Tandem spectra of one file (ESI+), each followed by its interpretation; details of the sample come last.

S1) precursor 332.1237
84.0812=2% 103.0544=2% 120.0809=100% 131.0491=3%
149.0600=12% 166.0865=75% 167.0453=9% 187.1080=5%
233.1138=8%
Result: Ranked ion formulas (unconfirmed): C16H18N3O5+ 0.27. By mass alone: 120.0809 C8H10N+. Often a marker: 120.0809 (phenylalanine immonium); isomers are possible. Elutes at 44 s.

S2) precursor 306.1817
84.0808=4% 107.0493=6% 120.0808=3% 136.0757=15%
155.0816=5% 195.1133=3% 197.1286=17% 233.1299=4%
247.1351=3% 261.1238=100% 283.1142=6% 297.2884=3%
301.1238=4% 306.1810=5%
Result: Ranked ion formulas (unconfirmed): C16H24N3O3+ 0.83. Mass differences fit C2H7N to 261.1238. By mass alone: 155.0816 C7H11N2O2+, 136.0757 C8H10NO+, 107.0493 C7H7O+. Often a marker: 136.0757 (tyrosine immonium); isomers are possible. Elutes at 83 s.

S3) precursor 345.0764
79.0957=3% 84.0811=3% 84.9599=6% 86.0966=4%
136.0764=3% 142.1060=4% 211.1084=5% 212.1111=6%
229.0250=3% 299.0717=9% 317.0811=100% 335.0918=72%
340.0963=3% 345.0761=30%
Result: Ion formula probably C21H13O5+. Elutes at 86 s.

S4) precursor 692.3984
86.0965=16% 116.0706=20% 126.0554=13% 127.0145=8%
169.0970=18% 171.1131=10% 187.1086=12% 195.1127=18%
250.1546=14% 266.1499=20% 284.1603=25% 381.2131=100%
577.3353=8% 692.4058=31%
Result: By mass alone: 171.1131 C8H15N2O2+, 169.0970 C8H13N2O2+, 126.0554 C6H8NO2+, 116.0706 C5H10NO2+, 86.0965 C5H12N+. Often a marker: 86.0965 (leucine or isoleucine immonium); isomers are possible. Elutes at 132 s.

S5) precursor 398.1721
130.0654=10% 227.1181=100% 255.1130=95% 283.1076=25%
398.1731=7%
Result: Ion C21H24N3O5+, likely [M+H]+ of C21H23N3O5; structure open. Elutes at 173 s.
Ranked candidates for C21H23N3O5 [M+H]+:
- O=C(Cc1c[nH]c2ccccc12)C(=O)N1CCCC1C(=O)N1CCCC1C(=O)O (in silico): 21%
- other: 79%

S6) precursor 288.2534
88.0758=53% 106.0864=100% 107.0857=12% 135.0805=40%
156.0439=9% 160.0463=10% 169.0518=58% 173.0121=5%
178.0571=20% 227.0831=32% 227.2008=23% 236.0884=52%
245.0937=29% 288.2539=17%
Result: Tentatively Lauryl diethanolamide, CCCCCCCCCCCC(=O)N(CCO)CCO or a related isomer (C16H33NO3, [M+H]+). Elutes at 289 s.
Ranked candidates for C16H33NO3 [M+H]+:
- Lauryl diethanolamide, CCCCCCCCCCCC(=O)N(CCO)CCO: 53%
- other: 47%

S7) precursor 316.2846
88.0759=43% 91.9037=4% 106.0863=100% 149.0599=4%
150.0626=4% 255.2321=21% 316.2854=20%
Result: [M+H]+ of C18H37NO3; probably N,N-bis(2-hydroxyethyl)tetradecanamide, CCCCCCCCCCCCCC(=O)N(CCO)CCO or a near isomer. Class: Fatty Acyls. Elutes at 313 s.
Ranked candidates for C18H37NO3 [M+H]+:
- N,N-bis(2-hydroxyethyl)tetradecanamide, CCCCCCCCCCCCCC(=O)N(CCO)CCO: 73%
- other: 27%

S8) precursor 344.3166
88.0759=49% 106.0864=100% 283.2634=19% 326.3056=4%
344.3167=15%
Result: [M+H]+ of C20H41NO3; probably N,N-bis(2-hydroxyethyl)hexadecanamide, CCCCCCCCCCCCCCCC(=O)N(CCO)CCO or a near isomer. Class: Fatty Acyls. Elutes at 328 s.
Ranked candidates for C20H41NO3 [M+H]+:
- N,N-bis(2-hydroxyethyl)hexadecanamide, CCCCCCCCCCCCCCCC(=O)N(CCO)CCO: 78%
- other: 22%

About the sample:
Species: Bacillus subtilis
Mass spectrometer: Q Exactive
Study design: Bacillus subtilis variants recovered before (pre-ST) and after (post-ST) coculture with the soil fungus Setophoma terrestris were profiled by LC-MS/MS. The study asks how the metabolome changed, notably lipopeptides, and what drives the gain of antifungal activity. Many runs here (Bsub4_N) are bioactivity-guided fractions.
Title: Bacillus-Fungus interaction IV
